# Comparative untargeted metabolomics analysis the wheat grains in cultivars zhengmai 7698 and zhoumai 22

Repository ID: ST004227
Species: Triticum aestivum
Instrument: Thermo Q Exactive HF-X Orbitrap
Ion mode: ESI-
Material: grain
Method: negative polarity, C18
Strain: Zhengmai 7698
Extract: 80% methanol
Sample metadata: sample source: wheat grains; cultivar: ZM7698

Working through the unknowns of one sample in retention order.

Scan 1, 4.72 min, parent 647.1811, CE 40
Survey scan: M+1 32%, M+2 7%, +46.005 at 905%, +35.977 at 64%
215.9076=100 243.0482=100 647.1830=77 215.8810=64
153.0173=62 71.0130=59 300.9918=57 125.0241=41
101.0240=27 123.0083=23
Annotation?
No annotation.

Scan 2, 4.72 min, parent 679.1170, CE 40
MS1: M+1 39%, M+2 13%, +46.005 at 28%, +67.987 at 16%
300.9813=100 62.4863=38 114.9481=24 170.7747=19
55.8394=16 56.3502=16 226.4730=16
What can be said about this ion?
Reads as inorganic or metal-containing ion. This scan alone may not settle the call.

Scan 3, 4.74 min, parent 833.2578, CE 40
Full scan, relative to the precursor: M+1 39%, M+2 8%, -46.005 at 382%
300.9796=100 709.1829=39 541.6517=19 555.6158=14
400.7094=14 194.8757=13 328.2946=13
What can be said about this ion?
Best ion formula, uncertain: C32H49O25-. This ion alone may not settle the call. Much of the strong signal is not assigned to this ion.

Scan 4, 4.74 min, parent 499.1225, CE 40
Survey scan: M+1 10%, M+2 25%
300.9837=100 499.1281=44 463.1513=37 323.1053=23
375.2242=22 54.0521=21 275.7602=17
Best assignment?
Composition C19H28ClO13-; not identified further. This ion alone may not settle the call.

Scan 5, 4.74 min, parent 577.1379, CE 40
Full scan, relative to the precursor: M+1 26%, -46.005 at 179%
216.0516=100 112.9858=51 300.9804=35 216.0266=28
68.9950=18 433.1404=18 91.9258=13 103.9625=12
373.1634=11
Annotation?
Best ion formula, uncertain: C21H30NaO17-. This ion alone may not settle the call.

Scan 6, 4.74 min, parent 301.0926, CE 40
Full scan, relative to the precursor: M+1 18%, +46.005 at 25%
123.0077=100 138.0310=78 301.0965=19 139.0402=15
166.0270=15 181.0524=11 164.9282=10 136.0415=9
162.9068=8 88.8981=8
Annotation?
C13H17O8-; most likely C13H18O8 as [M-H]-. No structure assigned. Likely class: Organooxygen compounds. This ion alone may not settle the call.
Peak formulas, by exact mass: 138.0310 C7H6O3-•

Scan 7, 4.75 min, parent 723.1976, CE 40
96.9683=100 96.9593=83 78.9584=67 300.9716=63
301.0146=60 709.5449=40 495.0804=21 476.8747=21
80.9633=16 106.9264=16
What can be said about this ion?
Best ion formula, uncertain: C27H40NaO21-. This ion alone may not settle the call. Much of the strong signal is not assigned to this ion.

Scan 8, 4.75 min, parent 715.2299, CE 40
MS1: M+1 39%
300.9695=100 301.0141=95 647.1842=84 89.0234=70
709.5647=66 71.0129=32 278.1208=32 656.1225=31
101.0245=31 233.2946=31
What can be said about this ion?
Best ion formula, uncertain: C28H43O21-. This ion alone may not settle the call.

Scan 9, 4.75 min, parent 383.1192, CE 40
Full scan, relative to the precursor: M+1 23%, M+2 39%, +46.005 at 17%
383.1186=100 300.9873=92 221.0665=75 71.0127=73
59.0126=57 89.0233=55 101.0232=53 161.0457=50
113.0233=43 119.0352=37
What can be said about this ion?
Composition C14H23O12-; not identified further.

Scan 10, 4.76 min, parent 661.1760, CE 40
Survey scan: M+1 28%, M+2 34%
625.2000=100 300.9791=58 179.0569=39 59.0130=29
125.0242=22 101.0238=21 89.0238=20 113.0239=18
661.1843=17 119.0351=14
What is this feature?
Best ion formula, uncertain: C25H38ClO18-.
Peak formulas, by exact mass: 59.0130 C2H3O2-; 89.0238 C3H5O3-; 101.0238 C4H5O3-; 113.0239 C5H5O3-; 119.0351 C4H7O4-; 125.0242 C6H5O3-; 300.9791 C4H10ClO13-

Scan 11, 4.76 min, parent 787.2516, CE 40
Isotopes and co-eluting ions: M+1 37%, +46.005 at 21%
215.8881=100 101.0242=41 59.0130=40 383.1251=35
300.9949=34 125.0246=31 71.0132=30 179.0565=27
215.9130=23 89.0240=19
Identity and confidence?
Best ion formula, uncertain: C31H47O23-.

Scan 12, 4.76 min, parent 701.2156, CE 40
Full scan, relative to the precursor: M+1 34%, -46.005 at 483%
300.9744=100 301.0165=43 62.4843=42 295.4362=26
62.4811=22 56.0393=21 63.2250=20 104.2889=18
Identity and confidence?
Best ion formula, uncertain: C27H41O21-. This ion alone may not settle the call. Much of the strong signal is not assigned to this ion.

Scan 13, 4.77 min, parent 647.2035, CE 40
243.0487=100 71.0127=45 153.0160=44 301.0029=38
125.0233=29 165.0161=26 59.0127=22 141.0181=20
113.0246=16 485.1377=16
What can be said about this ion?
Best ion formula, uncertain: C24H39O20-. The spectrum may be mixed.
Peak formulas, by exact mass: 59.0127 C2H3O2-; 71.0127 C3H3O2-; 113.0246 C5H5O3-; 125.0233 C6H5O3-; 141.0181 C6H5O4-; 243.0487 C10H11O7-; 301.0029 C7H9O13-

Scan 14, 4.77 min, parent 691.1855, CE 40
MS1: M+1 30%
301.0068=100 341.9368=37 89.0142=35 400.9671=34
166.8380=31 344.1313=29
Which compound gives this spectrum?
Best ion formula, uncertain: C26H40ClO19-. This ion alone may not settle the call.

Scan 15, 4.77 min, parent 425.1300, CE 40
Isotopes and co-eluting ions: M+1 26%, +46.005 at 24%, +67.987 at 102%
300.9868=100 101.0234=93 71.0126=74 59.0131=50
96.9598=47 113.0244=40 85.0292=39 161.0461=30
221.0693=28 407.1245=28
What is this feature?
Composition C16H25O13-; not identified further. This ion alone may not settle the call.
Peak formulas, by exact mass: 59.0131 C2H3O2-; 71.0126 C3H3O2-; 85.0292 C4H5O2-; 101.0234 C4H5O3-; 113.0244 C5H5O3-

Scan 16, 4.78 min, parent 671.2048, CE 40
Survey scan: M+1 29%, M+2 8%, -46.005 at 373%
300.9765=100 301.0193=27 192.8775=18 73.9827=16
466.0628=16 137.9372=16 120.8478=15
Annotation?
Best ion formula, uncertain: C26H39O20-. This ion alone may not settle the call. Much of the strong signal is not assigned to this ion.

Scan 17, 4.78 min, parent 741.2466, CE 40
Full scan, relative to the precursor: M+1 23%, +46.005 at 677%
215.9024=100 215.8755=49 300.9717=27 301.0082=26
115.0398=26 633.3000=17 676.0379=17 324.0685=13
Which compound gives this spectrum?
Best ion formula, uncertain: C30H45O21-. This ion alone may not settle the call. Much of the strong signal is not assigned to this ion.

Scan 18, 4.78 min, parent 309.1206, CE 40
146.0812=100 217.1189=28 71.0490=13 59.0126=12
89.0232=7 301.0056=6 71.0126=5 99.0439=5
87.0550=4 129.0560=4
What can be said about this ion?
Formula candidates: C13H17N4O5- (score 0.41, explains 66%). The spectrum may be mixed.

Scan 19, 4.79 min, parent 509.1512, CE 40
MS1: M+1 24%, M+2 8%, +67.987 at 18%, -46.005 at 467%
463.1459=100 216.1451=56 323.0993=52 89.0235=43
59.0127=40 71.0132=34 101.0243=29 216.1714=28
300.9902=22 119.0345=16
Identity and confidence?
Composition C20H29O15-; not identified further.

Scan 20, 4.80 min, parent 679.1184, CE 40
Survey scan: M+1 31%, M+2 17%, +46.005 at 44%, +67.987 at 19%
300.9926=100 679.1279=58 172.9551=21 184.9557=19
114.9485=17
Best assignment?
Reads as inorganic or metal-containing ion. This scan alone may not settle the call.

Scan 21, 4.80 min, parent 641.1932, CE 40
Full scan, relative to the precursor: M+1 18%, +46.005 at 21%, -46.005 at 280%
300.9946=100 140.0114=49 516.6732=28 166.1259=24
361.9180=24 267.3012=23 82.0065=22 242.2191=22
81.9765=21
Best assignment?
Composition C25H37O19-; not identified further. This ion alone may not settle the call. Much of the strong signal is not assigned to this ion.

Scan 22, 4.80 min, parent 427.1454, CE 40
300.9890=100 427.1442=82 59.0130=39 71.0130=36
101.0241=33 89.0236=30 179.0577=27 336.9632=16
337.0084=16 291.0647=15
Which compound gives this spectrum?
Best ion formula, uncertain: C16H27O13-.

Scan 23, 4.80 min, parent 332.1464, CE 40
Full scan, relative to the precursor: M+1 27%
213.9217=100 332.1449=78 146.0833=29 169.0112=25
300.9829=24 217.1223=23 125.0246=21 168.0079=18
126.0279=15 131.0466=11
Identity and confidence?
Not annotated.

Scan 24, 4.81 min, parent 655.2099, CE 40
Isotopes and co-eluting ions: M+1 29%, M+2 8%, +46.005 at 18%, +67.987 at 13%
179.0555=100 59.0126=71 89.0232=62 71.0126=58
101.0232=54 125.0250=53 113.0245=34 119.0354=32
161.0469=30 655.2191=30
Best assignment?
C26H39O19-; most likely C24H36O17 as [M+CH3COO]-. No structure assigned. This ion alone may not settle the call.
Peak formulas, by exact mass: 59.0126 C2H3O2-; 71.0126 C3H3O2-; 89.0232 C3H5O3-; 101.0232 C4H5O3-; 113.0245 C5H5O3-; 179.0555 C6H11O6-

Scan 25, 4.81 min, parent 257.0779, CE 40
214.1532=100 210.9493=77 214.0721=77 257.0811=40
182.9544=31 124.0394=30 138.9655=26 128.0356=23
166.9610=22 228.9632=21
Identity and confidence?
C10H13N2O6-; most likely C10H14N2O6 as [M-H]-. No structure assigned. The spectrum may be mixed.

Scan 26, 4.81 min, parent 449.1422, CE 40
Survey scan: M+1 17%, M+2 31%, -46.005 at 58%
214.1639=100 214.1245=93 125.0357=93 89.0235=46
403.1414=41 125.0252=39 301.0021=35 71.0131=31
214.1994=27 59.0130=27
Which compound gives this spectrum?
Best ion formula, uncertain: C16H30ClO12-. This ion alone may not settle the call. Much of the strong signal is not assigned to this ion.

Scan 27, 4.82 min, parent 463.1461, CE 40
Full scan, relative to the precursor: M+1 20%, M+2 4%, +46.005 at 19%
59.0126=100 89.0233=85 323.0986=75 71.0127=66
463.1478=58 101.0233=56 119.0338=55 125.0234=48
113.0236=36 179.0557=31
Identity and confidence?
Unassigned.

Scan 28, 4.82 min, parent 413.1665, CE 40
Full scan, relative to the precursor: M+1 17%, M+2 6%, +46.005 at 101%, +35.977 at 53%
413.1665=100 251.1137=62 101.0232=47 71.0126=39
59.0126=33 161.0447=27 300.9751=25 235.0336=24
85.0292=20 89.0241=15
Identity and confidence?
Unknown.

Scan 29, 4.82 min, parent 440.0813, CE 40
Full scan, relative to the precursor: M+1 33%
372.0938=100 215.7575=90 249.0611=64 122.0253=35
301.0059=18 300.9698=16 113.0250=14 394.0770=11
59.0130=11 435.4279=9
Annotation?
Composition C16H19NNaO12-; not identified further. This ion alone may not settle the call.

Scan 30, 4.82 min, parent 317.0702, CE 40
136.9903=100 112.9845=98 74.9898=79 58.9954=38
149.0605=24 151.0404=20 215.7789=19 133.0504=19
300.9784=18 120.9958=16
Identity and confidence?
Best ion formula, uncertain: C13H15O9-. The selected precursor is its M+2 isotope peak. The spectrum may be mixed.

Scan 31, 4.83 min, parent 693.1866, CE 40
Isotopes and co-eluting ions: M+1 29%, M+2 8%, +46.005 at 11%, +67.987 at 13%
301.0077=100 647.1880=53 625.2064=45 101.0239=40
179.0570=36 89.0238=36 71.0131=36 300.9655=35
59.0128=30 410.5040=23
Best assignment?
Best ion formula, uncertain: C28H37O20-. This ion alone may not settle the call.

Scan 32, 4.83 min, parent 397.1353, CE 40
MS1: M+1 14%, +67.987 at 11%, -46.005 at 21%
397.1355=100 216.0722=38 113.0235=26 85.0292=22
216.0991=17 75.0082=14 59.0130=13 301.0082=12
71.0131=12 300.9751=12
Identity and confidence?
Not annotated.

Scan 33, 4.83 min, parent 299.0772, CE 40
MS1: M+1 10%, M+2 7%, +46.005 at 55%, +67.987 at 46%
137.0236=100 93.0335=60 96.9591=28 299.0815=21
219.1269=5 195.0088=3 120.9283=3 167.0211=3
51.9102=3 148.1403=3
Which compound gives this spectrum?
C13H15O8-; most likely C13H16O8 as [M-H]-. No structure assigned. Likely class: Organooxygen compounds. This scan alone may not settle the call.
Peak formulas, by exact mass: 93.0335 C6H5O-; 137.0236 C7H5O3-
Ranked candidates for C13H16O8 [M-H]-: Benzoic acid + 1O, O-Hex, O=C(O)c1ccc(OC2OC(CO)C(O)C(O)C2O)cc1 14%; none of these 86%

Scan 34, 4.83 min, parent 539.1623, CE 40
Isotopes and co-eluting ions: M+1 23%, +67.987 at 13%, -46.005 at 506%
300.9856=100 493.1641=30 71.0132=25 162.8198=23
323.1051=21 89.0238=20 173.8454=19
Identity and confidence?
Formula candidates: C29H26F3N2O3S- (score 0.54, explains 76%). If C29H26F3N2O3S-: peaks explained: 89.0238 C3H5O3-, 71.0132 C3H3O2-.
